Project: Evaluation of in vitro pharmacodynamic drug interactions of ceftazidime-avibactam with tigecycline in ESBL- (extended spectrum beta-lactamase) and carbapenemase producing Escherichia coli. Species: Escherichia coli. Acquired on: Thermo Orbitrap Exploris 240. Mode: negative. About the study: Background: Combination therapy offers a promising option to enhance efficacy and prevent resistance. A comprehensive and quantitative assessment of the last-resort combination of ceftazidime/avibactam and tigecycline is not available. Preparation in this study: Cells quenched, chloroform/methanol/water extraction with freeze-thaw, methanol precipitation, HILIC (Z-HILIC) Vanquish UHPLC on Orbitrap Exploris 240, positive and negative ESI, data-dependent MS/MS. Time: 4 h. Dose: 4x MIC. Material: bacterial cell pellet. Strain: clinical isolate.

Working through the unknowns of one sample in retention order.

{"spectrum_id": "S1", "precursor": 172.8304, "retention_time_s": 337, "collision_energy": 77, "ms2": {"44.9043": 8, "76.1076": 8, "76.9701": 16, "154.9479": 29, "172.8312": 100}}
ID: Likely inorganic or metal-containing ion.

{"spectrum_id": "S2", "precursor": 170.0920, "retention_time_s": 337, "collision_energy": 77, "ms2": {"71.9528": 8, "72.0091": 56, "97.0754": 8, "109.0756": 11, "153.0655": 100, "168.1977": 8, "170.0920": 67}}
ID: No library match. Formula: undetermined. Mass differences fit NH3 to 153.0655.

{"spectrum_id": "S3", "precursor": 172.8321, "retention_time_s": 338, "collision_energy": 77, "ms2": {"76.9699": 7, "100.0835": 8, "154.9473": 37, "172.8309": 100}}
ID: Likely inorganic or metal-containing ion. A better scan would help confirm this.

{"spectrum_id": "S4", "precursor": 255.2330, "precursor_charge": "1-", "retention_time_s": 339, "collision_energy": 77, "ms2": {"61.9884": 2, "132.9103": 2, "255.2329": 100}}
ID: Composition C16H31O2-; not identified further. A better scan would help confirm this.

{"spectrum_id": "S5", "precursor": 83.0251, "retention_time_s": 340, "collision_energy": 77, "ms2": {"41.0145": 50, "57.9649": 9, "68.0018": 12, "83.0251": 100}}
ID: Likely formula C3H4N2O ([M-H]-, ion C3H3N2O-).
Peaks:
68.0018 C2N2O-•
83.0251 C3H3N2O- (precursor)
Possible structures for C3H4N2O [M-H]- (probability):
1,3-Dihydroimidazol-2-one, O=c1[nH]cc[nH]1: 0.28
Cyanoacetamide, N#CCC(N)=O: 0.05
other: 0.67

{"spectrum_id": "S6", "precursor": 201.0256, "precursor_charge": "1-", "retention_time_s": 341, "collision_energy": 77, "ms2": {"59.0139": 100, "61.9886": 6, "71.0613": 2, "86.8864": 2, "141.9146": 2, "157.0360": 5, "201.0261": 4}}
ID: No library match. Candidate ion formulas, none certain: C5H13O4S2-, score 0.14.

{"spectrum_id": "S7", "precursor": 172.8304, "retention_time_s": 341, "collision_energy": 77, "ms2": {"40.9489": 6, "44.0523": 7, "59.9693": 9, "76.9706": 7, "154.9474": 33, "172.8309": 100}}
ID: Likely inorganic or metal-containing ion.

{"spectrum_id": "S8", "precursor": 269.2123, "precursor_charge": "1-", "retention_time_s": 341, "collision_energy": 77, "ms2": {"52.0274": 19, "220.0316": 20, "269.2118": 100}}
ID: Composition C16H29O3-; not identified further. A better scan would help confirm this.

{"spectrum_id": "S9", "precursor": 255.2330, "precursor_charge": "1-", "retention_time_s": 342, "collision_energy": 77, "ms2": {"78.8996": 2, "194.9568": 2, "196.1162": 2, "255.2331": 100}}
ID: Composition C16H31O2-; not identified further.

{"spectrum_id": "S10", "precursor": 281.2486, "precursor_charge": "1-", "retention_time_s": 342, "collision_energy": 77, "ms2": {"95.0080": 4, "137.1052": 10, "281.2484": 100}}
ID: Composition C18H33O2-; not identified further. A better scan would help confirm this.

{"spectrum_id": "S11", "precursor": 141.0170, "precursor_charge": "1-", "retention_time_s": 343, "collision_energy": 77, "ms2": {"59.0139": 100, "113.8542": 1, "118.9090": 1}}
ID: Ion formula probably C4H6NaO4-. Another ion of the same compound would help confirm this.
Peaks:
59.0139 C2H3O2- loss of C2H3NaO2

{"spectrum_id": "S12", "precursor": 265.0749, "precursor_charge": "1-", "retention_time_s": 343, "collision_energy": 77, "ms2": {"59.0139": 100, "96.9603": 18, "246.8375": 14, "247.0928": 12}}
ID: Ion formula probably C10H17O6S-. A better scan would help confirm this.
Peaks:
59.0139 C2H3O2-
96.9603 HO4S-

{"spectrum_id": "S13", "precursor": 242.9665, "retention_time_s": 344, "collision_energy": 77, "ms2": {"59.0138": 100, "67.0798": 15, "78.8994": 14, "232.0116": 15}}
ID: Ion formula probably C9H8BrO3-. A better scan would help confirm this.
Peaks:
59.0138 C2H3O2-

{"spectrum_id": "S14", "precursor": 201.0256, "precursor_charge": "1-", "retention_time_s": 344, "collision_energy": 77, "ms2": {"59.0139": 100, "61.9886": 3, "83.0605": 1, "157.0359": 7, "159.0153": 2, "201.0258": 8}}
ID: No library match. Candidate ion formulas, none certain: C5H13O4S2-, score 0.09.

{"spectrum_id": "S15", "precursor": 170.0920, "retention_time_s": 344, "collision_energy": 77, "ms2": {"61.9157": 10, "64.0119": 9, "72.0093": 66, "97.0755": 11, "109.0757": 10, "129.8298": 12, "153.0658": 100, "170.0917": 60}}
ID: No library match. Formula: undetermined. Mass differences fit NH3 to 153.0658.
